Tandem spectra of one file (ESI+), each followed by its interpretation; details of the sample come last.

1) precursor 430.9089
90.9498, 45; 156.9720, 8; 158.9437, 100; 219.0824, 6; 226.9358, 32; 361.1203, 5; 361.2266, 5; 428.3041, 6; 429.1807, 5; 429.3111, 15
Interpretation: Reads as inorganic or metal-containing ion. RT = 532 s

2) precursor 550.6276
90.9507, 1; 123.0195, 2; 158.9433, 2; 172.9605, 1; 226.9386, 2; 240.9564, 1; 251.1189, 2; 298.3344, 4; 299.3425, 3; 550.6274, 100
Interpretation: Reads as inorganic or metal-containing ion. A better scan would help confirm this. RT = 524 s

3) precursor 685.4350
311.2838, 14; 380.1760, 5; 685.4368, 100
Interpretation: Tentatively Tris(2,4-di-tert-butylphenyl)phosphate, CC(C)(C)c1ccc(OP(=O)(Oc2ccc(C(C)(C)C)cc2C(C)(C)C)Oc2ccc(C(C)(C)C)cc2C(C)(C)C)c(C(C)(C)C)c1 (C42H63O4P, [M+Na]+). This ion alone may not settle the call. RT = 391 s

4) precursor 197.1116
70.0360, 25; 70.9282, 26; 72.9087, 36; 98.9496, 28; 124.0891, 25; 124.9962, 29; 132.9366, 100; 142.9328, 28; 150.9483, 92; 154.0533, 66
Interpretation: No confident formula. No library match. RT = 591 s

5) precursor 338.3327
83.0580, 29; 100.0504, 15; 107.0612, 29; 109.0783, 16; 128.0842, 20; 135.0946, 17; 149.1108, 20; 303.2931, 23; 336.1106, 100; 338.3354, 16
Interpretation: No confident formula. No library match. RT = 406 s

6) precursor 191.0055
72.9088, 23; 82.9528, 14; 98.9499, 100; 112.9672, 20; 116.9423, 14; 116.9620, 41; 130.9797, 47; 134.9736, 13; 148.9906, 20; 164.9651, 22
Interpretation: Reads as inorganic or metal-containing ion. RT = 571 s

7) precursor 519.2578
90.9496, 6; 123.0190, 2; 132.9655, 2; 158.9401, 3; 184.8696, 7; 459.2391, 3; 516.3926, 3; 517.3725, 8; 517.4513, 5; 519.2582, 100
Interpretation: Tentative composition C26H40NaO9+. RT = 451 s

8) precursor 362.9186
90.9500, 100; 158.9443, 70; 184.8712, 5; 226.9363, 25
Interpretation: Reads as inorganic or metal-containing ion. RT = 559 s

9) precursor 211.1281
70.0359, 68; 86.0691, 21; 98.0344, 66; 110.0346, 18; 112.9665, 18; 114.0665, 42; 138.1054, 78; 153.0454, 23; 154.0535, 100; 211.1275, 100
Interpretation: No confident formula. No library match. RT = 586 s

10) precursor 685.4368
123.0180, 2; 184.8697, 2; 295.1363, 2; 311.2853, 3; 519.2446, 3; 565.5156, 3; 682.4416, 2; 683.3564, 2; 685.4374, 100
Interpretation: Ion formula C42H63NaO4P+; adduct and structure open. This ion alone may not settle the call. RT = 407 s

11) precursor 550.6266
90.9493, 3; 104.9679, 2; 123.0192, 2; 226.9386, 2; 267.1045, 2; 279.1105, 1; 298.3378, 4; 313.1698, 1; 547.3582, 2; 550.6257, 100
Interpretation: Reads as inorganic or metal-containing ion. A better scan would help confirm this. RT = 485 s

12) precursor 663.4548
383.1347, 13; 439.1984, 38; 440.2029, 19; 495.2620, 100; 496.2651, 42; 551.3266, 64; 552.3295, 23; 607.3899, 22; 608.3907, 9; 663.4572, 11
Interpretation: Losses from the precursor: C4H8 to 607.3899. Ion formula C42H64O4P+; adduct and structure open. A better scan would help confirm this. RT = 503 s

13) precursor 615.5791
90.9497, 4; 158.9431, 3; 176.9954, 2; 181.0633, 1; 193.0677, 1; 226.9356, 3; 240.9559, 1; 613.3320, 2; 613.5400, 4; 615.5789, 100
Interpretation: Reads as inorganic or metal-containing ion. RT = 534 s

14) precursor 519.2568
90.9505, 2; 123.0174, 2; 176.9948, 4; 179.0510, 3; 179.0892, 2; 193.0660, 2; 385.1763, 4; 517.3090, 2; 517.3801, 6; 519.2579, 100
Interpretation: Tentative composition C26H40NaO9+. RT = 536 s

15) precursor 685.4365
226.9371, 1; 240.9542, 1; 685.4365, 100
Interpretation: Tentative composition C42H63NaO4P+. This ion alone may not settle the call. RT = 538 s

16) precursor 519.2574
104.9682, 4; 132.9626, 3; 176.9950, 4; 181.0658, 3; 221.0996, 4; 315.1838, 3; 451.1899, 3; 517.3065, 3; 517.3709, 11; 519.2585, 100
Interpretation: Tentative composition C27H34F3N4O3+. A better scan would help confirm this. RT = 487 s

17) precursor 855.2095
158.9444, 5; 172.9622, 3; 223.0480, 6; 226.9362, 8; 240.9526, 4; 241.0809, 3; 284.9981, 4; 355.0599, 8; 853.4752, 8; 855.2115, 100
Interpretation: Tentative composition C42H40NaO18+. A better scan would help confirm this. RT = 459 s

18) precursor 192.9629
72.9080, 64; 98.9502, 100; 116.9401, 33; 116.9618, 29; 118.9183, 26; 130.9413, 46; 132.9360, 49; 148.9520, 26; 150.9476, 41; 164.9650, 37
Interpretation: Reads as inorganic or metal-containing ion. RT = 570 s

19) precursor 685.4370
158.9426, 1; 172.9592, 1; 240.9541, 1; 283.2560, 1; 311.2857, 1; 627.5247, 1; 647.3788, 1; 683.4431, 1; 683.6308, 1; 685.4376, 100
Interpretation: Ion formula C42H63NaO4P+; adduct and structure open. This ion alone may not settle the call. RT = 476 s

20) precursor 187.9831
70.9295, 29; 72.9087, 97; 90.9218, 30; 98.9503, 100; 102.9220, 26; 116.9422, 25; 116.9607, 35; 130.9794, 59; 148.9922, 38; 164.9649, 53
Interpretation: Reads as inorganic or metal-containing ion. RT = 575 s

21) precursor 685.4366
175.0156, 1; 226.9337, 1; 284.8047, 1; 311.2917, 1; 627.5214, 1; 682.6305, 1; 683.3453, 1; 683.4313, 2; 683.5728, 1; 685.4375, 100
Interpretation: Tentative composition C37H67O7P2+. A better scan would help confirm this. RT = 438 s

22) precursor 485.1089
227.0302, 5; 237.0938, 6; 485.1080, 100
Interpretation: Reads as siloxane background ion. A better scan would help confirm this. RT = 349 s

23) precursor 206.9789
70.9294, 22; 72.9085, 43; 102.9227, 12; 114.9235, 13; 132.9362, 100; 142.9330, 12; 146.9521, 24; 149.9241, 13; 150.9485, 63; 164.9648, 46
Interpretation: Reads as inorganic or metal-containing ion. RT = 572 s

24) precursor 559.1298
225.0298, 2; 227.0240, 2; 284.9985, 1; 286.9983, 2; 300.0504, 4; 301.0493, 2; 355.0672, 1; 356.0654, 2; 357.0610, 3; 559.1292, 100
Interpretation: Tentative composition C26H25ClN6NaO3S+. A better scan would help confirm this. RT = 374 s.
Ranked candidates for C26H25ClN6O3S [M+Na]+: N#CCCN(C1CCCC1)S(=O)(=O)c1ccc(Nc2ncc3c(n2)-c2ccc(Cl)cc2NC(=O)C3)cc1, p=0.08; [C-]#[N+]CCN(C1CCCC1)S(=O)(=O)c1ccc(Nc2ncc3c(n2)-c2ccc(Cl)cc2NC(=O)C3)cc1, p=0.03; not listed, p=0.89

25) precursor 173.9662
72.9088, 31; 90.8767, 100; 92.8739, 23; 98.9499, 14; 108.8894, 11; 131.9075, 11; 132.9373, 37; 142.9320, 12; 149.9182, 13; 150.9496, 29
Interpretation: Reads as inorganic or metal-containing ion. RT = 571 s

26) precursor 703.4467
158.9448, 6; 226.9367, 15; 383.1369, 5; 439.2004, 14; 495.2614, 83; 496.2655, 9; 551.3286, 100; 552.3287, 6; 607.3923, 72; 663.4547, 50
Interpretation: Main product ions: 663.4547 C42H64O4P+, 607.3923 C38H56O4P+, 551.3286 C34H48O4P+, 439.2004 C24H33NaO4P+, 158.9448 C2HNaO5P+. Tentative composition C42H65NaO5P+. RT = 510 s

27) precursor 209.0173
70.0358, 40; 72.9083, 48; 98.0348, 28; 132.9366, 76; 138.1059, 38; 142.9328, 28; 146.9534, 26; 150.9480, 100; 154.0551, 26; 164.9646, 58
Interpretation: Reads as inorganic or metal-containing ion. RT = 575 s

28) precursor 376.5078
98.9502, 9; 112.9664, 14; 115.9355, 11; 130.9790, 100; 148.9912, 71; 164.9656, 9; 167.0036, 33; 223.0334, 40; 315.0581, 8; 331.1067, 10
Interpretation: Reads as inorganic or metal-containing ion. A better scan would help confirm this. RT = 577 s

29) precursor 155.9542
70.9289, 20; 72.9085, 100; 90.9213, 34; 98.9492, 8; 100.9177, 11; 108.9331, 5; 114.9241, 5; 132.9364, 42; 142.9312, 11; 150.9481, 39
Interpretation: Reads as inorganic or metal-containing ion. RT = 571 s

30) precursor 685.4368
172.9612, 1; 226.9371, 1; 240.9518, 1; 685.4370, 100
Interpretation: Ion formula C42H63NaO4P+; adduct and structure open. This ion alone may not settle the call. RT = 533 s

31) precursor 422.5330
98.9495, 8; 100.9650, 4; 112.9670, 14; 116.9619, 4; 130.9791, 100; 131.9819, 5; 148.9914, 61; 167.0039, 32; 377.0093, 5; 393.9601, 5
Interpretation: Reads as inorganic or metal-containing ion. RT = 576 s

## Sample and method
Acquired on: impact HD
Run type: pooled QC
Study: Human Skin Microbiome Isolates
